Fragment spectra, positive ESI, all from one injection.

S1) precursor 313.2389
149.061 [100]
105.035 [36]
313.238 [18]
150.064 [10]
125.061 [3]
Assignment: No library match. Formula candidates: C18H33O4+ (score 0.66, explains 77%). Top candidate: [M+H]+ of C18H32O4. Assuming C18H33O4+: peaks explained: 149.061 C9H9O2+, 105.035 C7H5O+. RT 395 s.

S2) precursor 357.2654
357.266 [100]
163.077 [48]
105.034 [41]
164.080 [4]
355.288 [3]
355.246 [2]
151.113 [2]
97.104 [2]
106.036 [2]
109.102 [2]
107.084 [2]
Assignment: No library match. Formula candidates: C20H37O5+ (score 0.62, explains 71%). Top candidate: [M+H]+ of C20H36O5. Assuming C20H37O5+: peaks explained: 163.077 C10H11O2+, 151.113 C10H15O+, 105.034 C7H5O+. RT 397 s.

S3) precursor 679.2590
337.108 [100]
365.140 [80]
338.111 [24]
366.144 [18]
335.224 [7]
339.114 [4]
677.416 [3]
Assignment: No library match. Formula candidates: C33H43O15+ (score 0.43, explains 92%); C31H44NaO15+ (score 0.11, explains 92%). RT 398 s.

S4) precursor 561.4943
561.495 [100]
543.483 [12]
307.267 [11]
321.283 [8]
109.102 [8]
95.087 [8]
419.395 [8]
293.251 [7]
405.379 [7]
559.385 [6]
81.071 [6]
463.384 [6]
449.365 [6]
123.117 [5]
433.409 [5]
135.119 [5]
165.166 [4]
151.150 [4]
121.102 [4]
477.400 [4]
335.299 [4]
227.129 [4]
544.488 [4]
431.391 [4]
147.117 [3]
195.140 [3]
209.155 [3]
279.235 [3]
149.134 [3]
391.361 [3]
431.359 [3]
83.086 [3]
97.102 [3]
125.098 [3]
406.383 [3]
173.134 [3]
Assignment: Tentative composition C36H65O4+. Class: Fatty Acyls. RT 411 s.
Peak formulas, by exact mass: 81.071 = C6H9+; 83.086 = C6H11+; 95.087 = C7H11+; 97.102 = C7H13+; 109.102 = C8H13+; 121.102 = C9H13+; 123.117 = C9H15+; 125.098 = C8H13O+; 135.119 = C10H15+; 147.117 = C11H15+; 149.134 = C11H17+; 151.150 = C11H19+; 165.166 = C12H21+; 173.134 = C13H17+; 195.140 = C12H19O2+; 209.155 = C13H21O2+; 227.129 = C12H19O4+; 279.235 = C18H31O2+; 293.251 = C19H33O2+; 307.267 = C20H35O2+; 321.283 = C21H37O2+; 335.299 = C22H39O2+; 391.361 = C26H47O2+ (C10H18O2 lost); 431.391 = C29H51O2+ (C7H14O2 lost); 433.409 = C29H53O2+ (C7H12O2 lost); 449.365 = C28H49O4+ (C8H16 lost); 463.384 = C29H51O4+ (C7H14 lost); 477.400 = C30H53O4+ (C6H12 lost); 543.483 = C36H63O3+ (H2O lost); 561.495 = C36H65O4+ (precursor)

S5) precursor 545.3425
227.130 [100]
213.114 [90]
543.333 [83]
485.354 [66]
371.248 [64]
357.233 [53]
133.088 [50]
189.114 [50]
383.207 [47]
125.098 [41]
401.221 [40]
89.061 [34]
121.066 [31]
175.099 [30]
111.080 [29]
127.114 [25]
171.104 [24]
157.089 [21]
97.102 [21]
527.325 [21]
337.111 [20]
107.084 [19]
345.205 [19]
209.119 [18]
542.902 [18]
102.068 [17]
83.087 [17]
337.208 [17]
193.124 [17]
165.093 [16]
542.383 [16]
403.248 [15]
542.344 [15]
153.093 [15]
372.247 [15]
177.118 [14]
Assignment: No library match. No formula scored well. Small ions: 127.114 C8H15O+, 125.098 C8H13O+, 97.102 C7H13+, 89.061 C4H9O2+, 83.087 C6H11+. RT 413 s.

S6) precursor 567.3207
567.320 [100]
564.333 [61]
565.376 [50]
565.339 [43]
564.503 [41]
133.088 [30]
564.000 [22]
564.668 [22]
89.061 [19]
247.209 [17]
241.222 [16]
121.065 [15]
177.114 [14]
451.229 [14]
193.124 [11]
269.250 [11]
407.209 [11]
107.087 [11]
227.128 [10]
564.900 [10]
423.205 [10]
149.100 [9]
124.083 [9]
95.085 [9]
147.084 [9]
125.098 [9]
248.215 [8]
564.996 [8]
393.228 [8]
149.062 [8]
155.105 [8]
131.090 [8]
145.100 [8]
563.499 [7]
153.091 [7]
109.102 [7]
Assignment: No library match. No formula scored well. Small ions: 107.087 C8H11+, 89.061 C4H9O2+. RT 414 s.

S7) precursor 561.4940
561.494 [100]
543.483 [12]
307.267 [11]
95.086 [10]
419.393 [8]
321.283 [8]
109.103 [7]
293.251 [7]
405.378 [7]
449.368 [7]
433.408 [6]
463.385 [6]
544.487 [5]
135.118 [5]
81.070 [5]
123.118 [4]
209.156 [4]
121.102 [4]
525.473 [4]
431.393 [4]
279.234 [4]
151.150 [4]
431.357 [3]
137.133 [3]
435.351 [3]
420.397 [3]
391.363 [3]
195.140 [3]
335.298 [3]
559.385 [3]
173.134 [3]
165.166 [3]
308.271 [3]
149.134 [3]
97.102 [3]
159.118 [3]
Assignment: Tentative composition C36H65O4+. Class: Fatty Acyls. RT 414 s.
Peak formulas, by exact mass: 81.070 = C6H9+; 95.086 = C7H11+; 97.102 = C7H13+; 109.103 = C8H13+; 121.102 = C9H13+; 123.118 = C9H15+; 135.118 = C10H15+; 137.133 = C10H17+; 149.134 = C11H17+; 151.150 = C11H19+; 159.118 = C12H15+; 165.166 = C12H21+; 173.134 = C13H17+; 195.140 = C12H19O2+; 209.156 = C13H21O2+; 279.234 = C18H31O2+; 293.251 = C19H33O2+; 307.267 = C20H35O2+; 335.298 = C22H39O2+; 405.378 = C27H49O2+ (C9H16O2 lost); 419.393 = C28H51O2+ (C8H14O2 lost); 431.357 = C28H47O3+ (C8H18O lost); 431.393 = C29H51O2+ (C7H14O2 lost); 433.408 = C29H53O2+ (C7H12O2 lost); 435.351 = C27H47O4+ (C9H18 lost); 449.368 = C28H49O4+ (C8H16 lost); 463.385 = C29H51O4+ (C7H14 lost); 525.473 = C36H61O2+ (2 H2O lost); 543.483 = C36H63O3+ (H2O lost); 561.494 = C36H65O4+ (precursor)

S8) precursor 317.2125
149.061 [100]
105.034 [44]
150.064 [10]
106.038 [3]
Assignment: Tentative composition C18H30NaO3+. This ion alone may not settle the call. RT 414 s.
Peak formulas, by exact mass: 105.034 = C7H5O+; 149.061 = C9H9O2+ (C9H21NaO lost)

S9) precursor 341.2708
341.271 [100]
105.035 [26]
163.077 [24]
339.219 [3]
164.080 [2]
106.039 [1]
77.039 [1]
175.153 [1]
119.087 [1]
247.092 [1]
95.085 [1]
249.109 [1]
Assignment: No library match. Formula candidates: C20H37O4+ (score 0.57, explains 64%). Top candidate: [M+H]+ of C20H36O4. Assuming C20H37O4+: main product ions: 163.077 C10H11O2+, 105.035 C7H5O+. RT 422 s.

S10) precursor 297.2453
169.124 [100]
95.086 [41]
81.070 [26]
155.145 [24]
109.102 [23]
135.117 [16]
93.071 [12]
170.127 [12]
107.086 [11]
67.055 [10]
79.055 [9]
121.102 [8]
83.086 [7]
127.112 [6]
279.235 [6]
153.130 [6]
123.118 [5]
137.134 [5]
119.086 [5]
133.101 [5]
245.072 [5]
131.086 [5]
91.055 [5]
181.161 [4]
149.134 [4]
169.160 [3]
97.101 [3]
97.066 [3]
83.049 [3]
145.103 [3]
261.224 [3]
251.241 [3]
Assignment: Ion formula C18H33O3+; adduct and structure open. This scan alone may not settle the call. RT 422 s.
Peak formulas, by exact mass: 67.055 = C5H7+; 79.055 = C6H7+; 81.070 = C6H9+; 83.086 = C6H11+; 91.055 = C7H7+; 93.071 = C7H9+; 95.086 = C7H11+; 107.086 = C8H11+ (C10H22O3 lost); 109.102 = C8H13+ (C10H20O3 lost); 119.086 = C9H11+ (C9H22O3 lost); 121.102 = C9H13+ (C9H20O3 lost); 123.118 = C9H15+ (C9H18O3 lost); 127.112 = C8H15O+ (C10H18O2 lost); 131.086 = C10H11+ (C8H22O3 lost); 133.101 = C10H13+ (C8H20O3 lost); 135.117 = C10H15+ (C8H18O3 lost); 137.134 = C10H17+ (C8H16O3 lost); 155.145 = C10H19O+ (C8H14O2 lost); 169.124 = C10H17O2+ (C8H16O lost); 279.235 = C18H31O2+ (H2O lost)

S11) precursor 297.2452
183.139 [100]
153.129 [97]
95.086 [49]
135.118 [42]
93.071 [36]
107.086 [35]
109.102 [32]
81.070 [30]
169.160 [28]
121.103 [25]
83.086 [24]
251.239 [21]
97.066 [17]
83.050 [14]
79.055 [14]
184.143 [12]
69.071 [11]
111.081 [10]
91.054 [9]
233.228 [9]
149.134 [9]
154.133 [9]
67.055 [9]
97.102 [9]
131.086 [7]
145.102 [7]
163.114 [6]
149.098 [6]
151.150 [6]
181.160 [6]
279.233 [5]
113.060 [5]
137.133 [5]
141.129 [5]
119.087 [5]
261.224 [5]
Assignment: Ion formula C18H33O3+; adduct and structure open. RT 427 s.
Peak formulas, by exact mass: 67.055 = C5H7+; 69.071 = C5H9+; 79.055 = C6H7+; 81.070 = C6H9+; 83.050 = C5H7O+; 83.086 = C6H11+; 91.054 = C7H7+; 93.071 = C7H9+; 95.086 = C7H11+; 97.066 = C6H9O+; 97.102 = C7H13+; 107.086 = C8H11+ (C10H22O3 lost); 109.102 = C8H13+ (C10H20O3 lost); 111.081 = C7H11O+ (C11H22O2 lost); 113.060 = C6H9O2+ (C12H24O lost); 119.087 = C9H11+ (C9H22O3 lost); 121.103 = C9H13+ (C9H20O3 lost); 131.086 = C10H11+ (C8H22O3 lost); 135.118 = C10H15+ (C8H18O3 lost); 137.133 = C10H17+ (C8H16O3 lost); 141.129 = C9H17O+ (C9H16O2 lost); 145.102 = C11H13+ (C7H20O3 lost); 149.098 = C10H13O+ (C8H20O2 lost); 149.134 = C11H17+ (C7H16O3 lost); 151.150 = C11H19+ (C7H14O3 lost); 153.129 = C10H17O+ (C8H16O2 lost); 163.114 = C11H15O+ (C7H18O2 lost); 169.160 = C11H21O+ (C7H12O2 lost); 181.160 = C12H21O+ (C6H12O2 lost); 183.139 = C11H19O2+ (C7H14O lost); 233.228 = C17H29+ (CH2O2 + H2O lost); 251.239 = C17H31O+ (CH2O2 lost); 261.224 = C18H29O+ (2 H2O lost); 279.233 = C18H31O2+ (H2O lost)

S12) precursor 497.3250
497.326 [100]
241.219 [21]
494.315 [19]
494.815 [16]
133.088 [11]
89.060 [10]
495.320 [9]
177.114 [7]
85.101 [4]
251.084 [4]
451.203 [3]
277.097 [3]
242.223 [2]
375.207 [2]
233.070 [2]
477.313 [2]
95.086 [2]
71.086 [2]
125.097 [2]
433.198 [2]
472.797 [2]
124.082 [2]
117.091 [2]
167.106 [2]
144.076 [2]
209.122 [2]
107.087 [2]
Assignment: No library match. No formula scored well. Small ions: 107.087 C8H11+, 89.060 C4H9O2+, 85.101 C6H13+, 71.086 C5H11+. RT 429 s.

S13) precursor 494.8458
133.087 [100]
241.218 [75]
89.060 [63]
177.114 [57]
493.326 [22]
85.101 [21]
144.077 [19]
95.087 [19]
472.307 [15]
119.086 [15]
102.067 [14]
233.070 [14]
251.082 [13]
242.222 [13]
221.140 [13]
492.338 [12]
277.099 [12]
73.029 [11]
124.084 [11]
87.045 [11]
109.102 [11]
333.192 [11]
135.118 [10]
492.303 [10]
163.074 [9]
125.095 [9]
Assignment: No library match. No formula scored well. Small ions: 135.118 C10H15+, 95.087 C7H11+, 89.060 C4H9O2+, 87.045 C4H7O2+, 85.101 C6H13+, 73.029 C3H5O2+. RT 431 s.

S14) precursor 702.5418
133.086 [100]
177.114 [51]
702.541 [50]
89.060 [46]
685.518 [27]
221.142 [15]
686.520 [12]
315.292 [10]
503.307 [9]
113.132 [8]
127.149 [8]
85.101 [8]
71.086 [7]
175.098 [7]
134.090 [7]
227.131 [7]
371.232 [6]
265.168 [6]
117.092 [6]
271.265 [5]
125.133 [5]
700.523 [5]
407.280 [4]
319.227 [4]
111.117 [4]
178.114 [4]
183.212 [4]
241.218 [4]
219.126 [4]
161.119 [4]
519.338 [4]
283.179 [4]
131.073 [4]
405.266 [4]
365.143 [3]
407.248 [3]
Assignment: Tentatively CCCCCCCCCCCCCOCCOCCOCCOCCOCCOCCOCCOCCOCCOCCOCCO or a related isomer (C35H72O12, [M+NH4]+). Class: Organooxygen compounds. RT 431 s.
Peak formulas, by exact mass: 71.086 = C5H11+; 85.101 = C6H13+; 89.060 = C4H9O2+; 111.117 = C8H15+; 113.132 = C8H17+; 117.092 = C6H13O2+; 125.133 = C9H17+; 127.149 = C9H19+; 133.086 = C6H13O3+; 175.098 = C8H15O4+; 177.114 = C8H17O4+; 183.212 = C13H27+; 241.218 = C15H29O2+; 271.265 = C17H35O2+; 315.292 = C19H39O3+; 319.227 = C20H31O3+; 503.307 = C22H47O12+ (C13H29N lost); 685.518 = C35H73O12+ (NH3 lost); 702.541 = C35H76NO12+ (precursor)
Structure candidates for C35H72O12 [M+NH4]+, most likely first: CCCCCCCCCCCCCOCCOCCOCCOCCOCCOCCOCCOCCOCCOCCOCCO: 0.41; CC(C)CCCCCCCCCCOCCOCCOCCOCCOCCOCCOCCOCCOCCOCCOCCO: 0.07; none of these: 0.52

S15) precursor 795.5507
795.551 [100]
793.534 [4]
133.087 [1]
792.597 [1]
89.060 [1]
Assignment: Tentative composition C39H80NaO14+. This ion alone may not settle the call. RT 432 s.

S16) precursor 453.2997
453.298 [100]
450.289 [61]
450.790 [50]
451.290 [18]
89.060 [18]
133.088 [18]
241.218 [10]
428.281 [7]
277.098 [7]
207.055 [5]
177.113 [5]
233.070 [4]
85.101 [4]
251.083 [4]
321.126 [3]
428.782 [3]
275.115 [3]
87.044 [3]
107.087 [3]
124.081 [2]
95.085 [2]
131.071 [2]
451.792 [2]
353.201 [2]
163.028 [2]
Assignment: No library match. No formula scored well. Small ions: 89.060 C4H9O2+, 85.101 C6H13+. RT 432 s.

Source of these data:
Organism: Homo sapiens
Instrument: maXis
Preparation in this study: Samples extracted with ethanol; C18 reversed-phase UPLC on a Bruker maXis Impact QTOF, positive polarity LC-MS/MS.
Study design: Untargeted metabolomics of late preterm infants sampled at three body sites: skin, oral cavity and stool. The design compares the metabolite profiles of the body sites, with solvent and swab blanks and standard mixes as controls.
Sample metadata: material: oral cavity swab; method: C18 RP-UPLC maXis Impact positive mode; clinical group: healthy late preterm infant
